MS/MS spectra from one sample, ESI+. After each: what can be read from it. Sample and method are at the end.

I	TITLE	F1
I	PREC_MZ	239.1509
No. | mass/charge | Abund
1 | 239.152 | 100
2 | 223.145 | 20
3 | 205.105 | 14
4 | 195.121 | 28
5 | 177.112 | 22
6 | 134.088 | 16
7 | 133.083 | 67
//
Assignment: Composition C10H23O6+; not identified further. A better scan would help confirm this. Retention 82 s.

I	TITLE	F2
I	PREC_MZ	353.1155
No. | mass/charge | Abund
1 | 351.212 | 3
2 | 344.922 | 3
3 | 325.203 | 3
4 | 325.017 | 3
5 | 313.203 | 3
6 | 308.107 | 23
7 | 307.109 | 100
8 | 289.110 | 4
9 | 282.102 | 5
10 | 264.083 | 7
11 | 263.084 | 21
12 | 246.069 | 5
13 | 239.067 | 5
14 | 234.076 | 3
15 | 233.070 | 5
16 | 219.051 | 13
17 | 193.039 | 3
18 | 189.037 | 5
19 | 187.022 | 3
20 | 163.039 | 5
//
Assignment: Best ion formula, uncertain: C19H17N2O5+. A better scan would help confirm this. Retention 85 s.
Assigned peaks: 307.109: C18H15N2O3+ (loss of CH2O2); 263.084: C16H11N2O2+ (loss of C3H6O3); 239.067: C10H11N2O5+ (loss of C9H6); 233.070: C15H9N2O+ (loss of C4H8O4); 163.039: C9H7O3+ (loss of C10H10N2O2)

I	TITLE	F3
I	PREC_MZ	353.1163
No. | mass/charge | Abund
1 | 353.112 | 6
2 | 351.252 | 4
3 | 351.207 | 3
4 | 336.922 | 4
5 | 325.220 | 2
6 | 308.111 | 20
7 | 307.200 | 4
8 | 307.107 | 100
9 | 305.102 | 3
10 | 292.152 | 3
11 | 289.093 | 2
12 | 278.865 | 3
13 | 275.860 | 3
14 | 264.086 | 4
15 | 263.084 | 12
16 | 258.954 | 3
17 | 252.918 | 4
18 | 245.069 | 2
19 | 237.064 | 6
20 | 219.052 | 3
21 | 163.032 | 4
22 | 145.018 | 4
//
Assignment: Best ion formula, uncertain: C19H17N2O5+. A better scan would help confirm this. Retention 89 s.
Assigned peaks: 353.112: C19H17N2O5+ (precursor); 307.107: C18H15N2O3+ (loss of CH2O2); 263.084: C16H11N2O2+ (loss of C3H6O3)

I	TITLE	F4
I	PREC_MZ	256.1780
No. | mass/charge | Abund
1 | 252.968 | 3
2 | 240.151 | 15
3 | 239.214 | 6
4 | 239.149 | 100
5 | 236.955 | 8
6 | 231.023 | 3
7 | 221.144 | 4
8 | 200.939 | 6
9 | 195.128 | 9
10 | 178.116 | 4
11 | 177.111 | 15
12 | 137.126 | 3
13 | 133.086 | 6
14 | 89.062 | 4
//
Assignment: [M+NH4]+ of C10H22O6, probably pentaethylene glycol, OCCOCCOCCOCCOCCO. A better scan would help confirm this. Retention 91 s.
Ranked candidates for C10H22O6 [M+NH4]+: pentaethylene glycol, OCCOCCOCCOCCOCCO: 80%; not listed: 20%
Assigned peaks: 239.149: C10H23O6+ (loss of NH3); 177.111: C8H17O4+ (loss of C2H9NO2); 133.086: C6H13O3+ (loss of C4H13NO3)

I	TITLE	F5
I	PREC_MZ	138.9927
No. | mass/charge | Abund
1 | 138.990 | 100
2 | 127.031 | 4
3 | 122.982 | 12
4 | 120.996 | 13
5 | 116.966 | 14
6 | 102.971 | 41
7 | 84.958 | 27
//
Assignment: Likely inorganic or metal-containing ion. Retention 91 s.

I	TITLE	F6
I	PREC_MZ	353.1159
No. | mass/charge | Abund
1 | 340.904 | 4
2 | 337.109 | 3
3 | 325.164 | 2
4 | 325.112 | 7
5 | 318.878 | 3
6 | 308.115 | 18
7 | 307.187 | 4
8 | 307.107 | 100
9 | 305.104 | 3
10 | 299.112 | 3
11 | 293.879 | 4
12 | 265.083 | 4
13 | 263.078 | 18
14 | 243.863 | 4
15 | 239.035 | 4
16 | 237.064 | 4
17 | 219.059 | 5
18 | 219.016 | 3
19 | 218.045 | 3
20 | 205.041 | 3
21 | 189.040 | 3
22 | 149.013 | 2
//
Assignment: Best ion formula, uncertain: C19H17N2O5+. A better scan would help confirm this. Retention 92 s.
Assigned peaks: 307.107: C18H15N2O3+ (loss of CH2O2)

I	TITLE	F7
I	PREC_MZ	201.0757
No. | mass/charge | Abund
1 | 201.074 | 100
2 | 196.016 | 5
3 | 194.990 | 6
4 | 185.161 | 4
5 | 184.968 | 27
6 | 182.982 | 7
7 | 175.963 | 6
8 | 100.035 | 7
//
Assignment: Likely inorganic or metal-containing ion. A better scan would help confirm this. Retention 93 s.

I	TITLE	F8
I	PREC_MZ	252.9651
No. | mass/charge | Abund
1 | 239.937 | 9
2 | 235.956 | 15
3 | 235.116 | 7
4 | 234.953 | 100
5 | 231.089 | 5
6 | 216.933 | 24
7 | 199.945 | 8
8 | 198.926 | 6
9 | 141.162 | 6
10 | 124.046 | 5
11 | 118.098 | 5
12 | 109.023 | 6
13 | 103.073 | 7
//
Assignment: Likely inorganic or metal-containing ion. Retention 94 s.

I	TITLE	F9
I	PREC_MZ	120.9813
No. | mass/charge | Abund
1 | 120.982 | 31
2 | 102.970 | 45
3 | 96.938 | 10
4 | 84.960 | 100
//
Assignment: Likely inorganic or metal-containing ion. A better scan would help confirm this. Retention 94 s.

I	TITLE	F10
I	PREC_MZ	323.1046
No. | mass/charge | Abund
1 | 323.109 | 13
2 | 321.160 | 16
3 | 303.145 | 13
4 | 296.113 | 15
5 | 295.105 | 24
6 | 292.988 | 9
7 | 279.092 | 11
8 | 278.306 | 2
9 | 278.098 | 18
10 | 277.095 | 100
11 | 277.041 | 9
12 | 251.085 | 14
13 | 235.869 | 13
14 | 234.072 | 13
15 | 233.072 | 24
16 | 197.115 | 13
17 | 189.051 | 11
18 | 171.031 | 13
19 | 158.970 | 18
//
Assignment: Likely formula C18H14N2O4 ([M+H]+, ion C18H15N2O4+). A better scan would help confirm this. Retention 94 s.
Ranked candidates for C18H14N2O4 [M+H]+: CC(C(=O)O)N1C(=O)c2ccccc2N2C(=O)c3ccccc3C21 (in silico): 12%; not listed: 88%
Assigned peaks: 295.105: C17H15N2O3+ (loss of CO); 277.095: C17H13N2O2+ (loss of CH2O2); 251.085: C15H11N2O2+ (loss of C3H4O2); 233.072: C15H9N2O+ (loss of C3H6O3)

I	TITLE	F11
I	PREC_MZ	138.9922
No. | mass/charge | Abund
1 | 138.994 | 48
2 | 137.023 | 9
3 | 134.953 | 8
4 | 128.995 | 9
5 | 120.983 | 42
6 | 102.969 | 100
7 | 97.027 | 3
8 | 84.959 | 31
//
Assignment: Probably not a sample metabolite as such: calcium adduct ion, CaCH7O5+. Retention 95 s.

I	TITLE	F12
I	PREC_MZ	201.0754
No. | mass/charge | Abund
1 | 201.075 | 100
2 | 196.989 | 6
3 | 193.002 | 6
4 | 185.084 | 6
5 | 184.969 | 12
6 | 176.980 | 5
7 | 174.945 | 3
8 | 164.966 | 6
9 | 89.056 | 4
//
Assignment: Likely inorganic or metal-containing ion. A better scan would help confirm this. Retention 96 s.

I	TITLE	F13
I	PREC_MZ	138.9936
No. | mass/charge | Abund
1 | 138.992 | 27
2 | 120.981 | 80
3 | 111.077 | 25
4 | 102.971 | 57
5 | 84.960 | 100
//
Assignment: Probably not a sample metabolite as such: calcium adduct ion, CaCH7O5+. Retention 96 s.

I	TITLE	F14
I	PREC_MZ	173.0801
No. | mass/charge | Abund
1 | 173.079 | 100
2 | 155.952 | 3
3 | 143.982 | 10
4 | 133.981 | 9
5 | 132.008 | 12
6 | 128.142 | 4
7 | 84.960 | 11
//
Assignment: Best ion formula, uncertain: C6H14NaO4+. This ion alone may not settle the call. Retention 96 s.

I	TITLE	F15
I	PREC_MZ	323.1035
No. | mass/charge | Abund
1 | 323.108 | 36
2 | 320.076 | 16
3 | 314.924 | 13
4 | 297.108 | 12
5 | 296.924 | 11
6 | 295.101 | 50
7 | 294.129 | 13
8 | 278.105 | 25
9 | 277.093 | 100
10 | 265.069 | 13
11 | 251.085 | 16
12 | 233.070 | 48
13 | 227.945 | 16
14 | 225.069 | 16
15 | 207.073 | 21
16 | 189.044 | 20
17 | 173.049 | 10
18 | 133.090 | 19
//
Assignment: Best ion formula, uncertain: C18H15N2O4+. A better scan would help confirm this. Some main peaks are unassigned, so the spectrum may be mixed. Retention 97 s.

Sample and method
Organism: Homo sapiens
Instrument: maXis
Material: facial skin swab
Method: C18 reverse phase, ESI positive, maXis
Clinical group: healthy
Extract: ethanol-water 1:1
Study: Shiseido skin samples
Tags: skin, beauty products
Accession: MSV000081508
